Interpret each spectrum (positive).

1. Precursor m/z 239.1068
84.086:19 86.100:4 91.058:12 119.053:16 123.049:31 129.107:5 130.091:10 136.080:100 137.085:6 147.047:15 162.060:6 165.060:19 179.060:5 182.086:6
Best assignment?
Formula candidates: C8H19N2O4S+ 0.22. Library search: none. Retention 42 s.

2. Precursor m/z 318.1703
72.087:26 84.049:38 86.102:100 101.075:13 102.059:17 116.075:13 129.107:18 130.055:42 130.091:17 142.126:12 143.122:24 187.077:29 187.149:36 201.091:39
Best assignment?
Ion formula probably C13H24N3O6+. This scan alone may not settle the call. Much of the strong signal is not assigned to this ion. Retention 42 s.

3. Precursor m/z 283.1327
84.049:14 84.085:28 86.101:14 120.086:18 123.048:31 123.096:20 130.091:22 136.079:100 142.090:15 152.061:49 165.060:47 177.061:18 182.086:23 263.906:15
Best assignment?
Ion formula probably C13H19N2O5+. This scan alone may not settle the call. Much of the strong signal is not assigned to this ion. Retention 44 s.

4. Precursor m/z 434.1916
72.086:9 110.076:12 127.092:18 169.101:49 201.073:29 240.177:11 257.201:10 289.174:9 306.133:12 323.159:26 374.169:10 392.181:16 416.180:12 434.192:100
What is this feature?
Ion C17H32N5O4S2+, likely [M+H]+ of C17H31N5O4S2; structure open. This scan alone may not settle the call. Retention 47 s.
Peak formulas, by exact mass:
m/z 434.192 precursor
m/z 416.180 C17H30N5O3S2+ loss of H2O
m/z 392.181 C15H30N5O3S2+ loss of C2H2O
m/z 374.169 C15H28N5O2S2+ loss of C2H4O2
m/z 323.159 C12H27N4O2S2+
m/z 306.133 C12H24N3O2S2+
m/z 289.174 C12H25N4O2S+
m/z 201.073 C13H13S+
m/z 169.101 C13H13+

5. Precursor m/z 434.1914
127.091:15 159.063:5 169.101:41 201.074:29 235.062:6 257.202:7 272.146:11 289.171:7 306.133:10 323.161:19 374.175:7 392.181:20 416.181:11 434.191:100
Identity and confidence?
Ion C17H32N5O4S2+, likely [M+H]+ of C17H31N5O4S2; structure open. This scan alone may not settle the call. Retention 52 s.
Peak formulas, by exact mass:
m/z 434.191 precursor
m/z 416.181 C17H30N5O3S2+ loss of H2O
m/z 392.181 C15H30N5O3S2+ loss of C2H2O
m/z 323.161 C12H27N4O2S2+
m/z 306.133 C12H24N3O2S2+
m/z 289.171 C12H25N4O2S+
m/z 201.074 C13H13S+
m/z 169.101 C13H13+

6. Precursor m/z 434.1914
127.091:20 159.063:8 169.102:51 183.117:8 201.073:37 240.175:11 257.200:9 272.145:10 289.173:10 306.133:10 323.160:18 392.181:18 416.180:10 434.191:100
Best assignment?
Ion C17H32N5O4S2+, likely [M+H]+ of C17H31N5O4S2; structure open. Class: Carboxylic acids and derivatives. Retention 53 s.
Peak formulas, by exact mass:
m/z 434.191 precursor
m/z 416.180 C17H30N5O3S2+ loss of H2O
m/z 392.181 C15H30N5O3S2+ loss of C2H2O
m/z 323.160 C12H27N4O2S2+
m/z 306.133 C12H24N3O2S2+
m/z 289.173 C12H25N4O2S+
m/z 272.145 C12H22N3O2S+
m/z 201.073 C13H13S+
m/z 183.117 C14H15+
m/z 169.102 C13H13+

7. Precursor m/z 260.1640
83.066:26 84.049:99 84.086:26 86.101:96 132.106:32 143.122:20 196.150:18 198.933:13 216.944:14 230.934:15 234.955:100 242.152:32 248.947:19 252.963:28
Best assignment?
Ion formula probably C11H22N3O4+. This scan alone may not settle the call. Much of the strong signal is not assigned to this ion. Retention 64 s.

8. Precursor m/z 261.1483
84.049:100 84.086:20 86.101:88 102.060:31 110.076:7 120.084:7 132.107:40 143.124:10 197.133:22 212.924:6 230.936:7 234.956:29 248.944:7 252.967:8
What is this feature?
Ion formula probably C11H21N2O5+. This scan alone may not settle the call. Much of the strong signal is not assigned to this ion. Retention 70 s.

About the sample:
Organism: Mus musculus
Instrument: impact
Sample: material: feces; health: Chagas disease (infected); time: day 7 post-infection; treatment: Trypanosoma cruzi infection (CL+Luc); latitude and longitude as deposited: 32.84 N, 117.26 W; infection phase: post; method: LC-MS C18 positive ESI, maXis Impact; extract: 50% methanol
